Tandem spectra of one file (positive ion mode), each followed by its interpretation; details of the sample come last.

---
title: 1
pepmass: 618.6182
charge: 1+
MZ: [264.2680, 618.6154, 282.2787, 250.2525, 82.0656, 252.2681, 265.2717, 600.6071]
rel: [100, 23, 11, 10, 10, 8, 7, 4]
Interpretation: Ion formula C41H80NO2+; adduct and structure open. Elutes at 16.8 min.

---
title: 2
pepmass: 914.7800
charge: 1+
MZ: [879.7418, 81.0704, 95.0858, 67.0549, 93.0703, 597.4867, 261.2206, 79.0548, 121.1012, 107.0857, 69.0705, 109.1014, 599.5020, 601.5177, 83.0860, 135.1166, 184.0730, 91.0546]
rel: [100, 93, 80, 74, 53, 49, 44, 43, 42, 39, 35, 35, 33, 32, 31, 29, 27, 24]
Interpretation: Ion formula C57H104NO7+; adduct and structure open. (p = 0.96). Elutes at 16.8 min.
Assigned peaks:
  184.0730 C9H12O4+•
  135.1166 C10H15+
  121.1012 C9H13+
  109.1014 C8H13+
  107.0857 C8H11+
  95.0858 C7H11+
  93.0703 C7H9+
  91.0546 C7H7+
  83.0860 C6H11+
  81.0704 C6H9+
  79.0548 C6H7+
  69.0705 C5H9+
  67.0549 C5H7+

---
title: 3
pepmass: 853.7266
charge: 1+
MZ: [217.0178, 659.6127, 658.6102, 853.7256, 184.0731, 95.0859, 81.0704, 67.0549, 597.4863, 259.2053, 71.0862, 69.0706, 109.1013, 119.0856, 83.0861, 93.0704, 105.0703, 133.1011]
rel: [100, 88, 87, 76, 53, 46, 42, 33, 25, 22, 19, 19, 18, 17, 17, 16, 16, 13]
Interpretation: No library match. Formula: undetermined. Small ions: 133.1011 C10H13+, 119.0856 C9H11+, 109.1013 C8H13+, 105.0703 C8H9+, 95.0859 C7H11+, 93.0704 C7H9+, 83.0861 C6H11+, 81.0704 C6H9+, 71.0862 C5H11+, 69.0706 C5H9+, 67.0549 C5H7+. Elutes at 16.9 min.

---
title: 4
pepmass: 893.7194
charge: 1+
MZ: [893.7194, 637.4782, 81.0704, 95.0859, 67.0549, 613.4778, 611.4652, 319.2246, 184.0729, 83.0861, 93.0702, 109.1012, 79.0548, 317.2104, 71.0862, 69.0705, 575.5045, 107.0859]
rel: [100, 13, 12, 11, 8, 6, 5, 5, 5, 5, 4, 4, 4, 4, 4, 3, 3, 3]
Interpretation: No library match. Formula: undetermined. Small ions: 109.1012 C8H13+, 107.0859 C8H11+, 95.0859 C7H11+, 93.0702 C7H9+, 83.0861 C6H11+, 81.0704 C6H9+, 79.0548 C6H7+, 71.0862 C5H11+, 69.0705 C5H9+, 67.0549 C5H7+. Elutes at 16.9 min.

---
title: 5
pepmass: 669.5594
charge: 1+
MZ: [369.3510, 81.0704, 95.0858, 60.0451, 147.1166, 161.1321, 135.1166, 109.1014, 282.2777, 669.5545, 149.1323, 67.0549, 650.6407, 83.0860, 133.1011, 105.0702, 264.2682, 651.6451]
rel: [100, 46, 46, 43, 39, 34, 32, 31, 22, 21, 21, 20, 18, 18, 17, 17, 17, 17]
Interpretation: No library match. Formula: undetermined. Small ions: 135.1166 C10H15+, 133.1011 C10H13+, 109.1014 C8H13+, 105.0702 C8H9+, 95.0858 C7H11+, 83.0860 C6H11+, 81.0704 C6H9+, 67.0549 C5H7+. Elutes at 16.8 min.

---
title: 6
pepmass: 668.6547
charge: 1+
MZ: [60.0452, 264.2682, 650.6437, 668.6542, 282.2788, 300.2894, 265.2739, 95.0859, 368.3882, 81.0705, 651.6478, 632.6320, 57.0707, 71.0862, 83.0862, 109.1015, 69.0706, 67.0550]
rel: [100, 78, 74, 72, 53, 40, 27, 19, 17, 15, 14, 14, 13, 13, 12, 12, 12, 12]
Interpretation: Probably Cer 42:0;O3, C42H85NO4, as [M+H]+. (p = 0.72). Elutes at 16.8 min.
Assigned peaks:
  668.6542 precursor
  300.2894 C18H38NO2+
  282.2788 C18H36NO+
  109.1015 C8H13+
  95.0859 C7H11+
  83.0862 C6H11+
  81.0705 C6H9+
  71.0862 C5H11+
  69.0706 C5H9+
  67.0550 C5H7+
  60.0452 C2H6NO+
  57.0707 C4H9+

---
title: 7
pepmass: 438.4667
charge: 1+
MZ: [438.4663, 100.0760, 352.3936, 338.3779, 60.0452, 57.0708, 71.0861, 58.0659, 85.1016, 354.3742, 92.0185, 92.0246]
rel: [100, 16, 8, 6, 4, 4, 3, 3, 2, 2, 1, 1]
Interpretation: Ion C29H60NO+, likely [M+H]+ of C29H59NO; structure open. (p = 0.71). Elutes at 16.9 min.
Assigned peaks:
  438.4663 precursor
  354.3742 C23H48NO+
  352.3936 C24H50N+
  338.3779 C23H48N+
  100.0760 C5H10NO+
  85.1016 C6H13+
  71.0861 C5H11+
  60.0452 C2H6NO+
  58.0659 C3H8N+
  57.0708 C4H9+

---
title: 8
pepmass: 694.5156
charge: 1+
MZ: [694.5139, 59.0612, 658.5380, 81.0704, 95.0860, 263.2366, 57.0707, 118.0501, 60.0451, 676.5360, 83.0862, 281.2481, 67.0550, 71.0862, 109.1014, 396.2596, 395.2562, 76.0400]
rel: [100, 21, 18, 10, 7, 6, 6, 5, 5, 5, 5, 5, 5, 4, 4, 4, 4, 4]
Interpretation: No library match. Formula: undetermined. Small ions: 118.0501 C4H8NO3+, 109.1014 C8H13+, 95.0860 C7H11+, 83.0862 C6H11+, 81.0704 C6H9+, 76.0400 C2H6NO2+, 71.0862 C5H11+. Elutes at 16.8 min.

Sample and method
Sample origin: Homo sapiens
Acquired on: Q-Exactive MS
Study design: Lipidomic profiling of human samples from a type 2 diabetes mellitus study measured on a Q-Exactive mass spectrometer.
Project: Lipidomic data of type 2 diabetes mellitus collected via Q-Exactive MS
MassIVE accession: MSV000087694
